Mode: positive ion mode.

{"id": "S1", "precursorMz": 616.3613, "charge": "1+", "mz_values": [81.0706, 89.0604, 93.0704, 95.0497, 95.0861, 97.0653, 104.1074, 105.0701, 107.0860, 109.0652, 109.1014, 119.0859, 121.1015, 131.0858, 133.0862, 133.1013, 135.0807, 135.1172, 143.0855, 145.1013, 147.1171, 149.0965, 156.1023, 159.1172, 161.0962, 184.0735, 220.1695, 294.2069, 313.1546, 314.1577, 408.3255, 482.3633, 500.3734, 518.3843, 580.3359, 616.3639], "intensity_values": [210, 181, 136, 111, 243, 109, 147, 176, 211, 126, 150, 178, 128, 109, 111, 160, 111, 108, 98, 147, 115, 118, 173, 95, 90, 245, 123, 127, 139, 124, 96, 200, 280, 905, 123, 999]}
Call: Likely formula C31H54NO9P ([M+H]+, ion C31H55NO9P+). Another ion of the same compound would help confirm this. RT = 603 s.
Fragment ions: 81.0706 C6H9+; 93.0704 C7H9+; 95.0497 C6H7O+; 95.0861 C7H11+; 97.0653 C6H9O+; 104.1074 C5H14NO+; 105.0701 C8H9+; 107.0860 C8H11+; 109.0652 C7H9O+; 109.1014 C8H13+; 119.0859 C9H11+; 121.1015 C9H13+; 131.0858 C10H11+; 133.1013 C10H13+; 135.0807 C9H11O+; 135.1172 C10H15+; 143.0855 C11H11+; 147.1171 C11H15+; 149.0965 C10H13O+; 156.1023 C8H14NO2+; 159.1172 C12H15+; 161.0962 C11H13O+; 184.0735 C5H15NO4P+; 220.1695 C14H22NO+; 294.2069 C17H28NO3+; 408.3255 C21H47NO4P+; 616.3639 C31H55NO9P+ (precursor)

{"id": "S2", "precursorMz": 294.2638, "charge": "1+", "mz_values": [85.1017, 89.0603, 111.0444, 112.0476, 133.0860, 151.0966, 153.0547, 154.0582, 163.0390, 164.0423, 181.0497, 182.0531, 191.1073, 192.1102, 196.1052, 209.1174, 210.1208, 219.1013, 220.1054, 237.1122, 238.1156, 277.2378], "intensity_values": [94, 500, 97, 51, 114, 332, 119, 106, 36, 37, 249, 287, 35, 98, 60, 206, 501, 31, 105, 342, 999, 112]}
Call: Likely formula C15H32O4 ([M+NH4]+, ion C15H36NO4+). Much of the strong signal is not assigned to this ion. RT = 602 s

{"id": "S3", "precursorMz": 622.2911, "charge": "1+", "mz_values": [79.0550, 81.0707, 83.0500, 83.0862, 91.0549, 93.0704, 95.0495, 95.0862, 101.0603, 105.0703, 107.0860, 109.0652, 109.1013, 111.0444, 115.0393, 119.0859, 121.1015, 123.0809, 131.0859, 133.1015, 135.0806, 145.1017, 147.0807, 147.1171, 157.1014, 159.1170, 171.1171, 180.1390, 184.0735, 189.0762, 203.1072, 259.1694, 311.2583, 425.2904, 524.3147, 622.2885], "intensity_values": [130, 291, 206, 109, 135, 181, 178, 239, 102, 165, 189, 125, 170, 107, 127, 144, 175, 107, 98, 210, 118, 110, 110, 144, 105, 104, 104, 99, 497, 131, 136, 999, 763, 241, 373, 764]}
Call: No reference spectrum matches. Formula: undetermined. Fragments with one fitting formula: 171.1171 C13H15+, 159.1170 C12H15+, 157.1014 C12H13+, 147.1171 C11H15+, 147.0807 C10H11O+, 135.0806 C9H11O+, 133.1015 C10H13+, 131.0859 C10H11+, 123.0809 C8H11O+, 121.1015 C9H13+, 119.0859 C9H11+, 115.0393 C5H7O3+, 111.0444 C6H7O2+, 109.1013 C8H13+, 109.0652 C7H9O+, 107.0860 C8H11+, 105.0703 C8H9+, 101.0603 C5H9O2+, 95.0862 C7H11+, 95.0495 C6H7O+, 93.0704 C7H9+, 91.0549 C7H7+, 83.0862 C6H11+, 79.0550 C6H7+. RT = 612 s

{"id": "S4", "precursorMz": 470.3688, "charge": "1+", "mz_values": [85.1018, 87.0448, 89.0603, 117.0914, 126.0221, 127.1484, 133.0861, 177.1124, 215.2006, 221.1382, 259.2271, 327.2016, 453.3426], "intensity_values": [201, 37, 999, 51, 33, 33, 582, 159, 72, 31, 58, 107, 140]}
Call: [M+NH4]+ of C23H48O8; best candidate, uncertain: CCCCCCCCCOCCOCCOCCOCCOCCOCCOCCO. RT = 601 s.
Ranked candidates for C23H48O8 [M+NH4]+: CCCCCCCCCOCCOCCOCCOCCOCCOCCOCCO, p=62%; something else, p=38%
Fragment ions: 85.1018 C6H13+; 89.0603 C4H9O2+; 117.0914 C6H13O2+; 133.0861 C6H13O3+; 177.1124 C8H17O4+; 215.2006 C13H27O2+

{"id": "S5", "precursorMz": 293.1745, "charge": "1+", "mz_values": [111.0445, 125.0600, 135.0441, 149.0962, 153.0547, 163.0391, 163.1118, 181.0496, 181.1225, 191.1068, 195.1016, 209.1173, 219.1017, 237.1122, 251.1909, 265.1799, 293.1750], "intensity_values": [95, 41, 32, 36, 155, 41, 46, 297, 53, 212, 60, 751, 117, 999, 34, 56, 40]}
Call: Likely formula C17H24O4 ([M+H]+, ion C17H25O4+). RT = 604 s.
Fragment ions: 111.0445 C6H7O2+ (loss of C11H18O2); 125.0600 C7H9O2+ (loss of C10H16O2); 153.0547 C8H9O3+ (loss of C9H16O); 163.0391 C9H7O3+ (loss of C8H18O); 163.1118 C11H15O+ (loss of C6H10O3); 181.0496 C9H9O4+ (loss of C8H16); 181.1225 C11H17O2+ (loss of C6H8O2); 191.1068 C12H15O2+ (loss of C5H10O2); 195.1016 C11H15O3+ (loss of C6H10O); 209.1173 C12H17O3+ (loss of C5H8O); 219.1017 C13H15O3+ (loss of C4H10O); 237.1122 C13H17O4+ (loss of C4H8); 265.1799 C16H25O3+ (loss of CO); 293.1750 C17H25O4+ (precursor)

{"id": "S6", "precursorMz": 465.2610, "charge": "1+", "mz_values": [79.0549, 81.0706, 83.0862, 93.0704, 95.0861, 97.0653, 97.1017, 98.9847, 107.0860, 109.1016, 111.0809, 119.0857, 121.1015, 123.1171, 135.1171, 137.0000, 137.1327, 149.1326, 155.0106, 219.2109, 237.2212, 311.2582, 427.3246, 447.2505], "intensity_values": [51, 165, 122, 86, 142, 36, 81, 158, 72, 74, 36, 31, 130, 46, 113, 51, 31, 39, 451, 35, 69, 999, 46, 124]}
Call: Tentative composition C22H42O8P+. RT = 606 s.
Fragment ions: 79.0549 C6H7+; 81.0706 C6H9+; 83.0862 C6H11+; 93.0704 C7H9+; 95.0861 C7H11+; 97.1017 C7H13+; 98.9847 H4O4P+; 107.0860 C8H11+; 109.1016 C8H13+; 121.1015 C9H13+; 123.1171 C9H15+; 135.1171 C10H15+; 137.0000 C3H6O4P+; 155.0106 C3H8O5P+

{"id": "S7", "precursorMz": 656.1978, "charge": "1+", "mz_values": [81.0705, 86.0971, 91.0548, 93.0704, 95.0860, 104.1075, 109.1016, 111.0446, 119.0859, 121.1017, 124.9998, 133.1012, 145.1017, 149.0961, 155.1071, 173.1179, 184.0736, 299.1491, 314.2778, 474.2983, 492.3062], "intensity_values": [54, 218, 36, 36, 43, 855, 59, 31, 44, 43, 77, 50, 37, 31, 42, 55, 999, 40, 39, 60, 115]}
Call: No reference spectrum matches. Ranked ion formulas (unconfirmed): C32H34NO14+ 0.86. Top candidate: [M+H]+ of C32H33NO14. If C32H34NO14+: peaks explained: 299.1491 C15H23O6+, 173.1179 C9H17O3+, 155.1071 C9H15O2+, 133.1012 C10H13+, 121.1017 C9H13+, 119.0859 C9H11+, 109.1016 C8H13+, 104.1075 C5H14NO+, 95.0860 C7H11+, 86.0971 C5H12N+, 81.0705 C6H9+. RT = 607 s

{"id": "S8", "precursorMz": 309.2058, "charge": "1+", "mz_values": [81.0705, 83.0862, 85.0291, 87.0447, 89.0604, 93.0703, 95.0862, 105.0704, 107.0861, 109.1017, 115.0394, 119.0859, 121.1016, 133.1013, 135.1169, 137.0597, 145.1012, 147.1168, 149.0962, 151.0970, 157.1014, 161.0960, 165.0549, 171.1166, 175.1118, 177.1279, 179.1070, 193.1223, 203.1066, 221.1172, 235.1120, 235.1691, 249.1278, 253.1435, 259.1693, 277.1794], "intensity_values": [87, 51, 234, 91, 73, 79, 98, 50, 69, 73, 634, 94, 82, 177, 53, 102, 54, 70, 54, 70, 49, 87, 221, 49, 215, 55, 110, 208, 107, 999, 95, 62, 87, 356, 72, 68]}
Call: Likely formula C18H28O4 ([M+H]+, ion C18H29O4+). RT = 614 s.
Fragment ions: 81.0705 C6H9+; 83.0862 C6H11+; 85.0291 C4H5O2+; 87.0447 C4H7O2+; 93.0703 C7H9+; 95.0862 C7H11+; 105.0704 C8H9+; 107.0861 C8H11+; 109.1017 C8H13+; 115.0394 C5H7O3+ (loss of C13H22O); 119.0859 C9H11+ (loss of C9H18O4); 121.1016 C9H13+ (loss of C9H16O4); 133.1013 C10H13+ (loss of C8H16O4); 135.1169 C10H15+ (loss of C8H14O4); 137.0597 C8H9O2+ (loss of C10H20O2); 147.1168 C11H15+ (loss of C7H14O4); 149.0962 C10H13O+ (loss of C8H16O3); 151.0970 C6H15O4+ (loss of C12H14); 157.1014 C12H13+ (loss of C6H16O4); 161.0960 C11H13O+ (loss of C7H16O3); 165.0549 C9H9O3+ (loss of C9H20O); 175.1118 C12H15O+ (loss of C6H14O3); 177.1279 C12H17O+ (loss of C6H12O3); 179.1070 C11H15O2+ (loss of C7H14O2); 193.1223 C12H17O2+ (loss of C6H12O2); 221.1172 C13H17O3+ (loss of C5H12O); 253.1435 C14H21O4+ (loss of C4H8); 259.1693 C17H23O2+ (loss of CH6O2)

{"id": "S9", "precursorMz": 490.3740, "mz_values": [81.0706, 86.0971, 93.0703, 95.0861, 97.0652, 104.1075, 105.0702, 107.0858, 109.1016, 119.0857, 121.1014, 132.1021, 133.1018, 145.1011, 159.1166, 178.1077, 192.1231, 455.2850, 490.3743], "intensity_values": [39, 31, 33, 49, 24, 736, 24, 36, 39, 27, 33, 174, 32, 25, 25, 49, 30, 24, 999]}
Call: [M+H]+ of C26H51NO7; a weak lead is LDGCC 16:0, CCCCCCCCCCCCCCCC(=O)OCC(O)COC(OCC[N+](C)(C)C)C(=O)[O-] or something close to it. RT = 612 s.
Ranked candidates for C26H51NO7 [M+H]+: LDGCC 16:0, CCCCCCCCCCCCCCCC(=O)OCC(O)COC(OCC[N+](C)(C)C)C(=O)[O-], p=68%; something else, p=32%
Fragment ions: 81.0706 C6H9+; 86.0971 C5H12N+; 93.0703 C7H9+; 95.0861 C7H11+; 104.1075 C5H14NO+; 107.0858 C8H11+; 109.1016 C8H13+; 121.1014 C9H13+; 132.1021 C6H14NO2+; 133.1018 C10H13+; 178.1077 C7H16NO4+; 192.1231 C8H18NO4+; 490.3743 C26H52NO7+ (precursor)

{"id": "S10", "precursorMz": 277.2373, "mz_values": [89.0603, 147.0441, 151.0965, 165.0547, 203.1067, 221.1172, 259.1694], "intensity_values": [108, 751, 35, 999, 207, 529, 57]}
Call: Composition C15H33O4+; not identified further. Much of the strong signal is not assigned to this ion. RT = 601 s

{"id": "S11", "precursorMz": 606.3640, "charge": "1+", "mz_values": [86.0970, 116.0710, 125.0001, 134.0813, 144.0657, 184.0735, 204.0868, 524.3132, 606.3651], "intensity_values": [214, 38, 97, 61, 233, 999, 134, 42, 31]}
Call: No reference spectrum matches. Formula: undetermined. Fragments with one fitting formula: 144.0657 C6H10NO3+, 134.0813 C5H12NO3+, 86.0970 C5H12N+. RT = 607 s

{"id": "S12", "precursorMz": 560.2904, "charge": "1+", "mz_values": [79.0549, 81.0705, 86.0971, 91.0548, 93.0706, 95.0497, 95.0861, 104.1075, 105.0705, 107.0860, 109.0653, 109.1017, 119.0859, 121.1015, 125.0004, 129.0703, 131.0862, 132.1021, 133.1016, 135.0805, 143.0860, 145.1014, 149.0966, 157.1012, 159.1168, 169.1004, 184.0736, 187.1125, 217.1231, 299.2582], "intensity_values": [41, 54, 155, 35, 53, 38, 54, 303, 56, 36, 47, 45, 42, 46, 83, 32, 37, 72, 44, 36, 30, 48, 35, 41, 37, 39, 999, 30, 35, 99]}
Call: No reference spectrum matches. Formula: undetermined. Fragments with one fitting formula: 132.1021 C6H14NO2+, 105.0705 C8H9+, 104.1075 C5H14NO+, 95.0861 C7H11+, 93.0706 C7H9+, 86.0971 C5H12N+, 81.0705 C6H9+. Often a marker: 104.1075 (choline); isomers are possible. RT = 608 s

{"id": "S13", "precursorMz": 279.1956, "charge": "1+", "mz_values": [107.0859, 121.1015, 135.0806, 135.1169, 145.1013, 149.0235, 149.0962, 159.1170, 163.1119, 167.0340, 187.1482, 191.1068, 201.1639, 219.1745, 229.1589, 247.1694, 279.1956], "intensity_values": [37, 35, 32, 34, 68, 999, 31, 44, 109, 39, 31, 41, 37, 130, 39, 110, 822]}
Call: Composition C17H27O3+; not identified further. RT = 608 s

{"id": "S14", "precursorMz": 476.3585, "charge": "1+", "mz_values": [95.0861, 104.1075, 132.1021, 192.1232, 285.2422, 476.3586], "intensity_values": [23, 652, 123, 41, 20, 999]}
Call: Likely formula C25H49NO7 ([M+H]+, ion C25H50NO7+). RT = 604 s.
Ranked candidates for C25H49NO7 [M+H]+: CCCCCCCCCCCCCCC(=O)OCC(O)COC(OCC[N+](C)(C)C)C(=O)[O-], p=46%; something else, p=54%
Fragment ions: 104.1075 C5H14NO+; 132.1021 C6H14NO2+; 192.1232 C8H18NO4+; 476.3586 C25H50NO7+ (precursor)

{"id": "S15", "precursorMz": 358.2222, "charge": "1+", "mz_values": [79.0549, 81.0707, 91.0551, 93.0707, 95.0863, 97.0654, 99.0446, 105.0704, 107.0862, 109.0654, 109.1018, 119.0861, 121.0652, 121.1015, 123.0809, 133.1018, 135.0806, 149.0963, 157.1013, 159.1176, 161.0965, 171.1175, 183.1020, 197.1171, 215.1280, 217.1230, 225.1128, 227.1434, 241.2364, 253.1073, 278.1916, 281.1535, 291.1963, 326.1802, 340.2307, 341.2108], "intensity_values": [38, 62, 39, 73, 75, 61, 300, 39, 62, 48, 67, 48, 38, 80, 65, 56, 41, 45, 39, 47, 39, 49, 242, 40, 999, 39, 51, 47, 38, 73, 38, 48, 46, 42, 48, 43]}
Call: Likely formula C18H28O6 ([M+NH4]+, ion C18H32NO6+). This scan alone may not settle the call. RT = 606 s.
Fragment ions: 81.0707 C6H9+; 93.0707 C7H9+; 95.0863 C7H11+; 97.0654 C6H9O+; 99.0446 C5H7O2+; 107.0862 C8H11+; 109.0654 C7H9O+; 109.1018 C8H13+; 119.0861 C9H11+; 121.1015 C9H13+; 123.0809 C8H11O+; 133.1018 C10H13+; 135.0806 C9H11O+; 149.0963 C10H13O+; 159.1176 C12H15+ (loss of C6H17NO6); 171.1175 C13H15+ (loss of C5H17NO6); 183.1020 C10H15O3+ (loss of C8H17NO3); 215.1280 C11H19O4+ (loss of C7H13NO2); 225.1128 C12H17O4+ (loss of C6H15NO2); 227.1434 C16H19O+ (loss of C2H13NO5)

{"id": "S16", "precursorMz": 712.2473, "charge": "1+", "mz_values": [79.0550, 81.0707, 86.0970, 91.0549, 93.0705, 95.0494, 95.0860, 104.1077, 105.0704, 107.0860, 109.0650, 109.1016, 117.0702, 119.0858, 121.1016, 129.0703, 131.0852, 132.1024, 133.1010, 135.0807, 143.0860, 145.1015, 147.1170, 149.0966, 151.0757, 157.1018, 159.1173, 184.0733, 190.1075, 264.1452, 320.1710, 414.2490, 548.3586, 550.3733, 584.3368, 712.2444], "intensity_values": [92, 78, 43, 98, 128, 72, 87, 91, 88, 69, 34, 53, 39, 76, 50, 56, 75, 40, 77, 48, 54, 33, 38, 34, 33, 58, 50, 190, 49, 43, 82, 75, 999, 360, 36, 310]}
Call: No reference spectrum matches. Formula: undetermined. Fragments with one fitting formula: 159.1173 C12H15+, 157.1018 C12H13+, 143.0860 C11H11+, 129.0703 C10H9+, 119.0858 C9H11+, 109.1016 C8H13+, 107.0860 C8H11+, 105.0704 C8H9+, 104.1077 C5H14NO+, 95.0860 C7H11+, 95.0494 C6H7O+, 93.0705 C7H9+, 91.0549 C7H7+, 81.0707 C6H9+. RT = 613 s

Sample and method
Source given for the study: environmental samples
Acquired on: Q Exactive
Preparation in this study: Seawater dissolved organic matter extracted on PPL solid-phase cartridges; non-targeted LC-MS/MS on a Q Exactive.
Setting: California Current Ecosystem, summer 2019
Extract: PPL solid-phase extraction
Material: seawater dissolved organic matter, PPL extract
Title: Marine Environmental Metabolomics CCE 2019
